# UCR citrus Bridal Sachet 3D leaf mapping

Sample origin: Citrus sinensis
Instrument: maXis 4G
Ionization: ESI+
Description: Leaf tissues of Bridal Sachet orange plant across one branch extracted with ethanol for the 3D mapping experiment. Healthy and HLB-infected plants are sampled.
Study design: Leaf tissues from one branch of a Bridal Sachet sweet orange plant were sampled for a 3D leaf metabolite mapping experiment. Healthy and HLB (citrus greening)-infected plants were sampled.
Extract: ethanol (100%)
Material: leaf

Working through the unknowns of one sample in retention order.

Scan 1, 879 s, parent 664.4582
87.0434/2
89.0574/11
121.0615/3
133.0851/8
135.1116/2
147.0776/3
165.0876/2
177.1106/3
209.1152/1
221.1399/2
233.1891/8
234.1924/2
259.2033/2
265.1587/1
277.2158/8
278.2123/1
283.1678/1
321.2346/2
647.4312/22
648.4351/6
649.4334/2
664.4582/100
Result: Tentatively Oxtoxynol-10, CC(C)(C)CC(C)(C)c1ccc(OCCOCCOCCOCCOCCOCCOCCOCCOCCOCCO)cc1 (C34H62O11, [M+NH4]+). Likely class: Benzene and substituted derivatives. Confidence 0.58.
Annotated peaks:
- 87.0434: C4H7O2+
- 133.0851: C6H13O3+
- 177.1106: C8H17O4+
- 209.1152: C12H17O3+
- 233.1891: C16H25O+
- 259.2033: C18H27O+
- 265.1587: C19H21O+
- 277.2158: C18H29O2+
- 278.2123: C17H28NO2+
- 283.1678: C19H23O2+
- 647.4312: C34H63O11+ (NH3 lost)
- 664.4582: C34H66NO11+ (precursor)
Chance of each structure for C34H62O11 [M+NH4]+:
- 58% Oxtoxynol-10, CC(C)(C)CC(C)(C)c1ccc(OCCOCCOCCOCCOCCOCCOCCOCCOCCOCCO)cc1
- 10% CCCCCCCCc1ccc(OCCOCCOCCOCCOCCOCCOCCOCCOCCOCCO)cc1
- 4% CCCCCC(C)(C)c1ccc(OCCOCCOCCOCCOCCOCCOCCOCCOCCOCCO)cc1
- 28% other

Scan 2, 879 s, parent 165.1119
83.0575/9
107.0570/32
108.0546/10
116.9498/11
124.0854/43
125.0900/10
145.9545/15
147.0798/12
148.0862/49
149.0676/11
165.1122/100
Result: Ion formula probably C8H13N4+. A better scan would help confirm this. Confidence 0.84.
Annotated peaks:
- 108.0546: C5H6N3+ (C3H7N lost)
- 124.0854: C6H10N3+ (C2H3N lost)
- 148.0862: C8H10N3+ (NH3 lost)
- 165.1122: C8H13N4+ (precursor)

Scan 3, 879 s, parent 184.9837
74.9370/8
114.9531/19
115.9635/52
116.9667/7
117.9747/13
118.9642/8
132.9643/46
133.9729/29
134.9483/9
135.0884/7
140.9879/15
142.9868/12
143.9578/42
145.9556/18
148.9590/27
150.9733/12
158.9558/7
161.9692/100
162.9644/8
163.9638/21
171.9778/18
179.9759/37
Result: Likely inorganic or metal-containing ion. Confidence 0.80.

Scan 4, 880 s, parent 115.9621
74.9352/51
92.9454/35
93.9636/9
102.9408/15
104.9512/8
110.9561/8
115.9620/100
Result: Likely inorganic or metal-containing ion. A better scan would help confirm this. Confidence 0.71.

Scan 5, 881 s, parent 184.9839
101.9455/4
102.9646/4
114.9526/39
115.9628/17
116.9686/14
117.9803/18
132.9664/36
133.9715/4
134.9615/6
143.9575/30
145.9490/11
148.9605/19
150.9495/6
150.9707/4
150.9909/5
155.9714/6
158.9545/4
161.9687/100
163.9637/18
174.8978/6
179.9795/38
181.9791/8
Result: Likely inorganic or metal-containing ion. Confidence 0.80.

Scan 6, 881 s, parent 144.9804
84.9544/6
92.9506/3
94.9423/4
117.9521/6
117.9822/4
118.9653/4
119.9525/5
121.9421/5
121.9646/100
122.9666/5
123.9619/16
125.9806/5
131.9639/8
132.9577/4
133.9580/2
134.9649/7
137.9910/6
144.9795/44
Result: Likely inorganic or metal-containing ion. Confidence 0.80.

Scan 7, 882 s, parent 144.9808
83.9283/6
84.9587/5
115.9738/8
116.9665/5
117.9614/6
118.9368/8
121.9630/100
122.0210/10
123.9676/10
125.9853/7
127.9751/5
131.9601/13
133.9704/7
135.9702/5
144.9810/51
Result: Likely inorganic or metal-containing ion. A better scan would help confirm this. Confidence 0.77.

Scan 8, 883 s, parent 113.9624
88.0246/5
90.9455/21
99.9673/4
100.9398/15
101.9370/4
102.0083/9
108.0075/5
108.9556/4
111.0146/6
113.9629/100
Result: Reads as iron adduct ion (FeC2H4NO+). A better scan would help confirm this. Confidence 0.93.

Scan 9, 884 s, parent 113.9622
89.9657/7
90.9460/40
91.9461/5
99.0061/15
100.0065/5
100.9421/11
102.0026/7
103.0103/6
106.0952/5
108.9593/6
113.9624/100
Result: Reads as iron adduct ion (FeC2H4NO+). Confidence 0.96.

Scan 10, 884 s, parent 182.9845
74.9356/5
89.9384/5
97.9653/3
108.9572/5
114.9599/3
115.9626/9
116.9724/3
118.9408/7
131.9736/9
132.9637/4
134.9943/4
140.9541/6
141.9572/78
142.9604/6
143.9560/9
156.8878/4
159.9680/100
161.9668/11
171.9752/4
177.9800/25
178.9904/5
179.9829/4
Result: Likely inorganic or metal-containing ion. Confidence 0.80.

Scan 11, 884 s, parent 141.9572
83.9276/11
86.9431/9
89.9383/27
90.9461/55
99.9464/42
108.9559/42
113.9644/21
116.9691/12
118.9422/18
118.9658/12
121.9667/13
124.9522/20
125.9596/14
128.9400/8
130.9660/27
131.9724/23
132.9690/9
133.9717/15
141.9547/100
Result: Likely inorganic or metal-containing ion. A better scan would help confirm this. Confidence 0.78.

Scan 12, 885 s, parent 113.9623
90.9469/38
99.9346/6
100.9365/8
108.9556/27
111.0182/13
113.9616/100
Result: Likely inorganic or metal-containing ion. Confidence 0.80.

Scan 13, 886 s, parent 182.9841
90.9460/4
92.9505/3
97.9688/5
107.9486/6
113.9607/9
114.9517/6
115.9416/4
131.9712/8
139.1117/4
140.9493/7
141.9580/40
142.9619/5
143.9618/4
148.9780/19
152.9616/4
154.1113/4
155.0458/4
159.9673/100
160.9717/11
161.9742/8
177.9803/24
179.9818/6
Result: Likely inorganic or metal-containing ion. Confidence 0.80.

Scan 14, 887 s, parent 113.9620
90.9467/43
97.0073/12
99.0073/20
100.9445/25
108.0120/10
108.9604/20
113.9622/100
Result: Likely inorganic or metal-containing ion. Confidence 0.80.

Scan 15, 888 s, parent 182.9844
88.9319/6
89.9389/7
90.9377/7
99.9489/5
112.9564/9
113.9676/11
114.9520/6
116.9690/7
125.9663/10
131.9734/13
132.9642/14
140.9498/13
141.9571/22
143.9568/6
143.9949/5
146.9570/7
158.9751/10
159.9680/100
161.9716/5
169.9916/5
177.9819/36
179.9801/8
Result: Likely inorganic or metal-containing ion. A better scan would help confirm this. Confidence 0.78.
